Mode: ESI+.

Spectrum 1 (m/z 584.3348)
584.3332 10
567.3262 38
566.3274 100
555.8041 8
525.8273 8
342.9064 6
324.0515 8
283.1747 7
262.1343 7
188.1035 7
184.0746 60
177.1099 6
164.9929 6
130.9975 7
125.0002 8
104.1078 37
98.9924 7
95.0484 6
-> Best ion formula, uncertain: C30H51NO8P+. Eluted at 7.1 min.
Peak formulas, by exact mass: 104.1078 C5H14NO+ | 125.0002 C2H6O4P+ | 130.9975 C4H3O5+ | 184.0746 C5H15NO4P+ | 566.3274 C30H49NO7P+ (H2O lost) | 584.3332 C30H51NO8P+ precursor

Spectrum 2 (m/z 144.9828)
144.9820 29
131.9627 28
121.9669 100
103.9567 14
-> Likely inorganic or metal-containing ion. This scan alone may not settle the call. Eluted at 7.1 min.

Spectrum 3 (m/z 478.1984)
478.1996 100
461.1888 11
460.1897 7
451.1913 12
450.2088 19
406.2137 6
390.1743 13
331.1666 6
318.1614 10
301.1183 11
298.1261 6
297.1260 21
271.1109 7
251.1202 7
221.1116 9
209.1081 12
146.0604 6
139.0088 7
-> Mass differences fit H2O to 460.1897, HCN to 451.1913. Eluted at 7.0 min.

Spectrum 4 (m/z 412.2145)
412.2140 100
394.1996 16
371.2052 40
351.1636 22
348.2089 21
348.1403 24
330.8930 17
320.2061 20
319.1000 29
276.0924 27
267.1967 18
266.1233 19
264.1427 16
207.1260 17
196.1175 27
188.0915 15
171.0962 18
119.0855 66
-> Low-mass fragments fit 119.0855 C9H11+. Eluted at 7.0 min.

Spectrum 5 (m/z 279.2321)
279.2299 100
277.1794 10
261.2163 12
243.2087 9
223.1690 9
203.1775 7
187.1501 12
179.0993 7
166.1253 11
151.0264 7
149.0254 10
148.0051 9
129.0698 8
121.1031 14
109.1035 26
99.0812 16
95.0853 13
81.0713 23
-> Low-mass fragments fit 99.0812 C6H11O+. Eluted at 7.0 min.

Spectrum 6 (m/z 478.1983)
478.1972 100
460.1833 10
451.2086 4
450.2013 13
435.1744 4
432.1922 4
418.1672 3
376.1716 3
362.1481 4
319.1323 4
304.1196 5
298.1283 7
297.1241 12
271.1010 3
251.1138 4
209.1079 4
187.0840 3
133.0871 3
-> Low-mass fragments fit 133.0871 C6H13O3+. Eluted at 7.0 min.

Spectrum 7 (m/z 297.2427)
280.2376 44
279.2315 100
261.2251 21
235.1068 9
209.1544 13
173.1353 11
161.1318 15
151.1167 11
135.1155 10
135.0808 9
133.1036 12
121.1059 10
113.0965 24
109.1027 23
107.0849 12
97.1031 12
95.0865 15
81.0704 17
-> Composition C18H33O3+; not identified further. Eluted at 7.0 min.

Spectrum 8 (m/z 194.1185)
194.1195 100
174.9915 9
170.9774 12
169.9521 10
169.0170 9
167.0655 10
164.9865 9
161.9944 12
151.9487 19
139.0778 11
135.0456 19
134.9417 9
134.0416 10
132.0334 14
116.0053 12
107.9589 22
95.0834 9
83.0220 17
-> Best ion formula, uncertain: C11H16NO2+. This scan alone may not settle the call. Eluted at 7.1 min.

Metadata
Species: Mus musculus
Instrument: maXis 4G
Study design: Plasma from portal vein and peripheral blood of germ-free and specific-pathogen-free mice was profiled to see how the gut microbiota shapes circulating metabolites such as bile acids. Each sample was run undiluted and at 10x dilution.
Setting: specific-pathogen-free
Dose: undiluted
Extract: methanol
Material: peripheral blood plasma
Title: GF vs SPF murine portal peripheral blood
